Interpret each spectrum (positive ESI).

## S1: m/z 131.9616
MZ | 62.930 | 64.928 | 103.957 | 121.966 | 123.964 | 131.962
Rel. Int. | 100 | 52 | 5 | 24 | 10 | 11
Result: Likely inorganic or metal-containing ion. Confidence 0.80. Eluted at 11.7 min.

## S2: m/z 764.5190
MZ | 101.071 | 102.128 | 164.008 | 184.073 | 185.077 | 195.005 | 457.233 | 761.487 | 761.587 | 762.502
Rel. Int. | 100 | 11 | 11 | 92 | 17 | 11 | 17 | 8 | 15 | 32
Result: Composition C43H75NO8P+; not identified further. Eluted at 12.0 min.

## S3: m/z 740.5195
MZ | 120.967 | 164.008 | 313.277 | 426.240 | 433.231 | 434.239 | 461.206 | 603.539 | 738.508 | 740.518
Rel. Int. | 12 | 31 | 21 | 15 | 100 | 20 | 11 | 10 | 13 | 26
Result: Likely the lipid PE 34:1 (C39H76NO8P, [M+Na]+). Confidence 0.72. Eluted at 12.2 min.

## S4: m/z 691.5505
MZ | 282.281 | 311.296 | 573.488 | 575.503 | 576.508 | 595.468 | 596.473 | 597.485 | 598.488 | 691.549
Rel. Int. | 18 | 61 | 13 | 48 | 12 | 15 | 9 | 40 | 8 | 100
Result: No confident formula. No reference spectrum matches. Eluted at 11.3 min.

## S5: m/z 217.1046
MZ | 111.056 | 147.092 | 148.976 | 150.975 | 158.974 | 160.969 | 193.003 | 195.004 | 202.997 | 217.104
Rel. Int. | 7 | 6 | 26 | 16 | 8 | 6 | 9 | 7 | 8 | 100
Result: No confident formula. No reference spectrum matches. Eluted at 13.0 min.

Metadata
Acquired on: maXis
Sample metadata: blank injection
Study design: Untargeted metabolomics of food samples from a human diet study, extracted with ethanol and analysed by LC-MS on a QTOF instrument.
Method: C18 RP-UPLC, Bruker maXis Impact QTOF
Extract: ethanol
Material: food
Title: ONR - Human Diet - QTOF
MassIVE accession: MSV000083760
